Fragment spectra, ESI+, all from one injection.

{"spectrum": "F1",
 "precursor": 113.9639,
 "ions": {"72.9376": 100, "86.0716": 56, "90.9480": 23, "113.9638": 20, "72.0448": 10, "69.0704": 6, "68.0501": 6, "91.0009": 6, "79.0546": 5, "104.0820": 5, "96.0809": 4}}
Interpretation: Likely iron adduct ion: FeC2H4NO+. tR 1045 s.

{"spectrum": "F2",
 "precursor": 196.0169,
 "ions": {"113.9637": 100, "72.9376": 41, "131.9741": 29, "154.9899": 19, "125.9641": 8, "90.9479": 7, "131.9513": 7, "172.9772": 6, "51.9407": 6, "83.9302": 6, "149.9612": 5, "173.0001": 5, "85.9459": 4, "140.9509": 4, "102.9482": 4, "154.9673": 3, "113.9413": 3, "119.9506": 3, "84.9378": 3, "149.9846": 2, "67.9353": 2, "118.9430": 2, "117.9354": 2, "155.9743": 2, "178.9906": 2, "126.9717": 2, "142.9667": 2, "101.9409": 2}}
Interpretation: Reads as inorganic or metal-containing ion. tR 1048 s.

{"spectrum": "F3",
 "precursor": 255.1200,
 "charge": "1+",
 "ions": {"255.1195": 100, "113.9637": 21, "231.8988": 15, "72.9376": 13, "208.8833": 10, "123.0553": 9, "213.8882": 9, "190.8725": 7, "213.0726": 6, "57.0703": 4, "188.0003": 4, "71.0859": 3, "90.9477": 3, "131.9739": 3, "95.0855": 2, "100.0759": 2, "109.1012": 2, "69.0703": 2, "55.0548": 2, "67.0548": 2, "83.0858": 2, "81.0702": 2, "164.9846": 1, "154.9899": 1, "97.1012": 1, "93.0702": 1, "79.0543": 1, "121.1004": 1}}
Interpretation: Neutral losses: C3H6 to 213.0726. Low-mass fragments fit 123.0553 C6H7N2O+, 109.1012 C8H13+, 100.0759 C5H10NO+, 97.1012 C7H13+, 95.0855 C7H11+, 93.0702 C7H9+, 83.0858 C6H11+, 81.0702 C6H9+, 79.0543 C6H7+, 71.0859 C5H11+, 69.0703 C5H9+, 57.0703 C4H9+. tR 1049 s.

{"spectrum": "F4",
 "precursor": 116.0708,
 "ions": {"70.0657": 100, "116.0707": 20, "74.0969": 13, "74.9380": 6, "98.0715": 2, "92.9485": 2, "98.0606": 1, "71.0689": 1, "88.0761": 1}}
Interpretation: [M+H]+ of C5H9NO2; probably Proline, O=C(O)C1CCCN1 or a near isomer. Class: Carboxylic acids and derivatives. tR 1050 s.
Candidates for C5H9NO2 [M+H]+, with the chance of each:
  Proline, O=C(O)C1CCCN1: 40%
  2-(prop-1-enylamino)acetic acid, CC=CNCC(=O)O: 3%
  none of these: 57%
Peaks:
  116.0707 = C5H10NO2+ (precursor)
  70.0657 = C4H8N+ (CH2O2 lost)

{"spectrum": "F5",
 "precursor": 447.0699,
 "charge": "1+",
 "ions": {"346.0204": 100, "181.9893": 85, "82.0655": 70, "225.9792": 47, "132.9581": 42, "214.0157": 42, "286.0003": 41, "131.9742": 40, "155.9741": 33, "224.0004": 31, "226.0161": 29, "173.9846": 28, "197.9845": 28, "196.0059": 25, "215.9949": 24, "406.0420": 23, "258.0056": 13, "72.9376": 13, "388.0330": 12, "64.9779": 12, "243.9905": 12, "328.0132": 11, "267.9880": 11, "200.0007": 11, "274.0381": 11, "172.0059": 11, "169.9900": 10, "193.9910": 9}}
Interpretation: Neutral losses: C8H13NO5 to 243.9905. Low-mass fragments fit 82.0655 C5H8N+. tR 1051 s.

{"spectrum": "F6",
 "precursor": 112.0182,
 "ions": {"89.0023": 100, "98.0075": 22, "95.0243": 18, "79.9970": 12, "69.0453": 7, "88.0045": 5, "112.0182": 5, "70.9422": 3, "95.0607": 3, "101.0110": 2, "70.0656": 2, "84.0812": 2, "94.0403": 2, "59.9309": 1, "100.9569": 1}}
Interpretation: Unassigned. tR 1052 s.

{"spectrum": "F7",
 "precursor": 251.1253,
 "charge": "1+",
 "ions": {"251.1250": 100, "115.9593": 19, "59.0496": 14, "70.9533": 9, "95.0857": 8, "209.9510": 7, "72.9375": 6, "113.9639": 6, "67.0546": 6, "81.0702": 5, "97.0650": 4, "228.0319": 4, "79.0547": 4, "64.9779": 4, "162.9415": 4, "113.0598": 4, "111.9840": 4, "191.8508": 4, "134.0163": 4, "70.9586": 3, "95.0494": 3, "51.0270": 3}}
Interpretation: Ion formula probably C12H20NaO4+. This spectrum alone may not be enough to confirm it. tR 1053 s.

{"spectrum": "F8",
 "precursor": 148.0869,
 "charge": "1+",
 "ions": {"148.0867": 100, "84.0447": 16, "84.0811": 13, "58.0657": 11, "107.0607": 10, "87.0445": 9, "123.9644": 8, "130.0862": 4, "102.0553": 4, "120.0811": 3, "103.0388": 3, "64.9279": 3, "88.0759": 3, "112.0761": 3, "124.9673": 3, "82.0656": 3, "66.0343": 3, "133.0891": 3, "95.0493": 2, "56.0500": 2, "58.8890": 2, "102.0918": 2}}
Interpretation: Ion formula probably C8H10N3+. Possibly formed in the source. tR 1053 s.

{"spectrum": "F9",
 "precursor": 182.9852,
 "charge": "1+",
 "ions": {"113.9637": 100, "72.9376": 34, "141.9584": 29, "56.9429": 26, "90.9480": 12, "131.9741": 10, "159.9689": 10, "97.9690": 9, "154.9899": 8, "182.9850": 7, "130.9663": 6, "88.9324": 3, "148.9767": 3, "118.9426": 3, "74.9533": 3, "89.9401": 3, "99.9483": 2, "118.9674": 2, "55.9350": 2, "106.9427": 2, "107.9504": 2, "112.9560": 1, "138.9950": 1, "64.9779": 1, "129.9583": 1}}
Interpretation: Reads as inorganic or metal-containing ion. tR 1054 s.

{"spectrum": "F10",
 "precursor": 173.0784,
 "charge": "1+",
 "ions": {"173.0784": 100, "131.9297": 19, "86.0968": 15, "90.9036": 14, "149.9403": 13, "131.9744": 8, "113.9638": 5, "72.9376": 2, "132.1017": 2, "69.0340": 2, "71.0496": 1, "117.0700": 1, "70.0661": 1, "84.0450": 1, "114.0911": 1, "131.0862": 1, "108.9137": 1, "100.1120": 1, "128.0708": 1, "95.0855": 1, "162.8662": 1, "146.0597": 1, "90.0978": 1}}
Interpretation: Low-mass fragments fit 128.0708 C6H10NO2+. tR 1055 s.

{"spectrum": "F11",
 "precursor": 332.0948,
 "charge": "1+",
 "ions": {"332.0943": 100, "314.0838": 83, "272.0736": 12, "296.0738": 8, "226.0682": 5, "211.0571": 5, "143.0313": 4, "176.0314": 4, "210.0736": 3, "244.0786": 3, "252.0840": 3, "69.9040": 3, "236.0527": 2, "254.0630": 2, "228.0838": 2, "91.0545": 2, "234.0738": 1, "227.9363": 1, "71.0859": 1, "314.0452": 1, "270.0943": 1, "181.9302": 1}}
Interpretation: Tentatively CC(=O)NC1CC(O)(C(=O)O)OC(C(O)C(O)CO)C1O or a related isomer (C11H19NO9, [M+Na]+). Class: Organooxygen compounds. tR 1056 s.
Candidates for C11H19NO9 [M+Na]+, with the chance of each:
  N-acetylneuraminate, CC(=O)NC1C(O)CC(O)(C(=O)O)OC1C(O)C(O)CO: 30%
  CC(=O)NC1CC(O)(C(=O)O)OC(C(O)C(O)CO)C1O: 3%
  none of these: 67%
Peaks:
  332.0943 = C11H19NNaO9+ (precursor)
  314.0838 = C11H17NNaO8+ (H2O lost)
  272.0736 = C9H15NNaO7+ (C2H4O2 lost)
  226.0682 = C8H13NNaO5+
  211.0571 = C8H12NaO5+
  143.0313 = C4H8NaO4+

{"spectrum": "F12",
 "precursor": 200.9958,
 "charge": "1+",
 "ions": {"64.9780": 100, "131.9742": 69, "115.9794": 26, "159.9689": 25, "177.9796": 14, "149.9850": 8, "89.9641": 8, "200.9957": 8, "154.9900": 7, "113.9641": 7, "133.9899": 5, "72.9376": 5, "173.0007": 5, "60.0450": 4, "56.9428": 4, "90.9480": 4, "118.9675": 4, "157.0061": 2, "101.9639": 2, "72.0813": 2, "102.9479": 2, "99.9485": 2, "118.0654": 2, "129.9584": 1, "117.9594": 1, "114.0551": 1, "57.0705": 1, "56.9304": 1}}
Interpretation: Reads as inorganic or metal-containing ion. tR 1058 s.

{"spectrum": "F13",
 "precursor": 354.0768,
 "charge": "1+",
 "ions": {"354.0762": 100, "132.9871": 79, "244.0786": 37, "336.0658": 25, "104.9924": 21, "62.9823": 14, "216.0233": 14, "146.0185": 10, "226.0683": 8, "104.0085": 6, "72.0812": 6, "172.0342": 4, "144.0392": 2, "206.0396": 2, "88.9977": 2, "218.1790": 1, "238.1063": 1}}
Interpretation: Neutral losses: H2O to 336.0658. Low-mass fragments fit 72.0812 C4H10N+. tR 1060 s.

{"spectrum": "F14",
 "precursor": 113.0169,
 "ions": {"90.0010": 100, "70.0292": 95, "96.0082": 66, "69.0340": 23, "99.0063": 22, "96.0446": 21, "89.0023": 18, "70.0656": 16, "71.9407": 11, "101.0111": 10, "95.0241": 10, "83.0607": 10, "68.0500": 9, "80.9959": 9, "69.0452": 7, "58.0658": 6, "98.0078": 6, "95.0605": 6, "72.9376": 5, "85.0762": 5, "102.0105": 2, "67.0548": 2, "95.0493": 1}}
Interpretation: No annotation. tR 1060 s.

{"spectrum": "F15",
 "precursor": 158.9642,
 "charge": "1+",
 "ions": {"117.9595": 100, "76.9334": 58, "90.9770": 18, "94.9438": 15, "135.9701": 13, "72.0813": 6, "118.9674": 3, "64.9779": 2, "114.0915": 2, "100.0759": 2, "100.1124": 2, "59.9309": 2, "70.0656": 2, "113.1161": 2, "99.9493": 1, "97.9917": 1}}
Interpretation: Reads as inorganic or metal-containing ion. tR 1061 s.

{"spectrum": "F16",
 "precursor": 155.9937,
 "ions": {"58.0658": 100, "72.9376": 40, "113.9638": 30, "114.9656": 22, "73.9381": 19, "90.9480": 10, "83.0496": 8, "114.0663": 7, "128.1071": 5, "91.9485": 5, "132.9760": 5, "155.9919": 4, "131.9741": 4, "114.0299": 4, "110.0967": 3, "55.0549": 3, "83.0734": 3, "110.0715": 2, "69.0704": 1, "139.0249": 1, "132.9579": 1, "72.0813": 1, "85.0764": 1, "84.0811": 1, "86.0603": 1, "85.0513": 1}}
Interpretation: Unassigned. tR 1065 s.

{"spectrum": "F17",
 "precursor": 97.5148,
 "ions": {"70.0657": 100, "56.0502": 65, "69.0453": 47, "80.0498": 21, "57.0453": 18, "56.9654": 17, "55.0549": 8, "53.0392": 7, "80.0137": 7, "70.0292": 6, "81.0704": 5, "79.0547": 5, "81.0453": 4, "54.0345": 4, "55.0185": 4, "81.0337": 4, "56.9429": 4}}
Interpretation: No confident match or formula. tR 1066 s.

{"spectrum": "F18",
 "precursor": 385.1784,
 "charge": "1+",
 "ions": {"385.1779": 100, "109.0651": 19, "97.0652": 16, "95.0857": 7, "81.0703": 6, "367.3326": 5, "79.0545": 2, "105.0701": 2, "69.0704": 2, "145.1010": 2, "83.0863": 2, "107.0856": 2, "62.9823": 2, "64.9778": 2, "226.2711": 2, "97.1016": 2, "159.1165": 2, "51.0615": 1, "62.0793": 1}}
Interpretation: Candidate ion formulas, none certain: C18H29N2O5S+, score 0.20; C20H26N4O2P+, score 0.12. Low-mass fragments fit 159.1165 C12H15+, 145.1010 C11H13+, 109.0651 C7H9O+, 107.0856 C8H11+, 105.0701 C8H9+, 97.1016 C7H13+, 97.0652 C6H9O+, 95.0857 C7H11+, 81.0703 C6H9+, 79.0545 C6H7+, 69.0704 C5H9+. tR 1068 s.

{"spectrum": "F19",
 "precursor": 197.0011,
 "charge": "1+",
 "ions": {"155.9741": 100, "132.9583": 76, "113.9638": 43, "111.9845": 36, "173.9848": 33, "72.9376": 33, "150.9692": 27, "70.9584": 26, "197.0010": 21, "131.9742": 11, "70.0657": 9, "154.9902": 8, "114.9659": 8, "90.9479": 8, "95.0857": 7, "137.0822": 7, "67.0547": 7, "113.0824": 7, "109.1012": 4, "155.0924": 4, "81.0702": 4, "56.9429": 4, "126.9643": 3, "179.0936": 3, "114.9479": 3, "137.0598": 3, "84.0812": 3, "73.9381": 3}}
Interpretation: Reads as inorganic or metal-containing ion. tR 1069 s.

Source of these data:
Acquired on: Q Exactive Plus
Method: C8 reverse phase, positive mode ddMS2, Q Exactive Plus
Run type: blank
Data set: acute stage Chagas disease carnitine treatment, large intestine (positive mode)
